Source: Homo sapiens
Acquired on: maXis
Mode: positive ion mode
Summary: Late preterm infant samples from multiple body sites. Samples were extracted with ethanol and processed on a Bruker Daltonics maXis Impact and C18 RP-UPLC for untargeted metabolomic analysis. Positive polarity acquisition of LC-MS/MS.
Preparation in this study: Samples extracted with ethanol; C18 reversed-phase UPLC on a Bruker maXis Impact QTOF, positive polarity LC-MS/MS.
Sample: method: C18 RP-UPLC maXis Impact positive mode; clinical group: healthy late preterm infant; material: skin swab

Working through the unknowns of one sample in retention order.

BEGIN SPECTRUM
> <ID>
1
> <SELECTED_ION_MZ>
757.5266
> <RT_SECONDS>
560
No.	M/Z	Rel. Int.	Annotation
1	117.0901	102	C6H13O2+
2	157.1251	124
3	233.1774	95
4	313.1970	86
5	337.1005	85
6	365.1484	88
7	389.2582	124
8	445.2364	173
9	447.3008	107
10	505.3367	167
11	563.3895	158
12	669.9496	116
13	680.4698	104
14	755.4708	273
15	757.5282	9999	C42H75N2NaO6P+ (precursor)
END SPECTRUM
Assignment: Best ion formula, uncertain: C42H75N2NaO6P+. This ion alone may not settle the call. Confidence 0.83.

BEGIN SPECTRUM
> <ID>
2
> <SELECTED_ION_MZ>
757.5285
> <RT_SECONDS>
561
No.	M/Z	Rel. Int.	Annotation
1	117.0928	152	C6H13O2+
2	175.1329	91	C9H19O3+
3	233.1742	110
4	313.2036	58
5	331.2189	101
6	389.2548	118
7	445.2285	67
8	447.3029	213
9	505.3446	150
10	621.4371	96
11	669.9471	67
12	679.4713	97
13	680.4797	94
14	737.5086	89
15	755.4631	110
16	757.5273	9999	C42H75N2NaO6P+ (precursor)
END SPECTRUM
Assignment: Best ion formula, uncertain: C42H75N2NaO6P+. This ion alone may not settle the call. Confidence 0.85.

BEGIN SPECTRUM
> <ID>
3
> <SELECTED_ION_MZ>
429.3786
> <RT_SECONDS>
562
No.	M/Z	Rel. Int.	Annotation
1	95.0870	452	C7H11+
2	107.0867	533	C8H11+
3	109.1018	707	C8H13+
4	121.1014	331	C9H13+
5	135.1184	526	C10H15+
6	145.1022	586	C11H13+
7	147.1184	653	C11H15+
8	157.1024	492	C12H13+
9	159.1187	640	C12H15+
10	163.1135	341	C11H15O+
11	163.1497	335	C12H19+
12	171.1183	333	C13H15+
13	173.1333	416	C13H17+
14	175.1130	1517	C12H15O+
15	177.1291	339	C12H17O+
16	199.1517	350
17	253.1997	439
18	257.1936	356
19	393.3569	1133	C29H45+ (loss of 2 H2O)
20	411.3657	2502	C29H47O+ (loss of H2O)
21	412.3710	726
22	429.3781	9999	C29H49O2+ (precursor)
END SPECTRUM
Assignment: Tentatively CCC(CCC(C)C1CCC2C3C(=O)C=C4CC(O)CCC4(C)C3CCC12C)C(C)C or a related isomer (C29H48O2, [M+H]+). Likely class: Steroids and steroid derivatives. Confidence 0.51.
Chance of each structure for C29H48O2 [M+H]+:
CCC(CCC(C)C1CCC2C3C(=O)C=C4CC(O)CCC4(C)C3CCC12C)C(C)C 0.35
CCC(CCC(C)C1CCC2C3C(C=O)=C4CC(O)CCC4(C)C3CCC12C)C(C)C 0.07
Stigmastane-3,6-dione, CCC(CCC(C)C1CCC2C3CC(=O)C4CC(=O)CCC4(C)C3CCC12C)C(C)C 0.05
not listed 0.53

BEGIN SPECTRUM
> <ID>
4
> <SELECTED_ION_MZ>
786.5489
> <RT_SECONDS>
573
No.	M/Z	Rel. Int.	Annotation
1	117.0924	130	C6H13O2+
2	157.1060	94
3	157.1250	86
4	175.1366	87
5	186.1278	75
6	389.2588	148
7	447.2933	75
8	448.3030	55
9	505.3462	164
10	506.3431	53
11	561.3808	51
12	563.3777	86
13	621.4235	130
14	679.4580	99
15	737.5021	73
16	738.5023	58
17	786.5471	9999	C44H78NNaO7P+ (precursor)
END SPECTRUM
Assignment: A weak lead: PC O-36:6, C44H78NO7P, [M+Na]+. This ion alone may not settle the call. Confidence 0.54.

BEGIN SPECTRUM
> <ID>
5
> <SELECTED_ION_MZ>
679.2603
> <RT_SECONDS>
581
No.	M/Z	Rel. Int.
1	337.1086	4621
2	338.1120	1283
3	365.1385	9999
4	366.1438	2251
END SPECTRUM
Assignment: Tentative formulas, best first: C33H43O15+ (93% of fragment height).

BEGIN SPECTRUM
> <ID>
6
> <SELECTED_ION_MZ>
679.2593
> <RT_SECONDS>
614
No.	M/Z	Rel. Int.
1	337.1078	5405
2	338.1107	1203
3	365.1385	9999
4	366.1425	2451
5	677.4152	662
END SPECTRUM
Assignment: Tentative formulas, best first: C33H43O15+ (87% of fragment height).

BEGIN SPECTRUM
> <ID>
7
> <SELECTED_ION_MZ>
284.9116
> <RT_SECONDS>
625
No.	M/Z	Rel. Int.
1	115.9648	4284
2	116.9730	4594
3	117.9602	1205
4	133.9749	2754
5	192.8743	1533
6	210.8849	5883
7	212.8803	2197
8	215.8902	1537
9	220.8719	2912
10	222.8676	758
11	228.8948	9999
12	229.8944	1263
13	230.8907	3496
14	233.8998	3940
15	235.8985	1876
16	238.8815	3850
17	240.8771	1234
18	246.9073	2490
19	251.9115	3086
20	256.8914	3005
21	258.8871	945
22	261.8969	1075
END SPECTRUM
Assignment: Likely inorganic or metal-containing ion. Confidence 0.80.

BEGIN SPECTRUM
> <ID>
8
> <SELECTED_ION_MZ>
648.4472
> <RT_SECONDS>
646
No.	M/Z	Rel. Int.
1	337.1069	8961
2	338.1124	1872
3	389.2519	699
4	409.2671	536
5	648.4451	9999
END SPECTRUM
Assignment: Tentative formulas, best first: C37H62NO8+ (88% of fragment height).
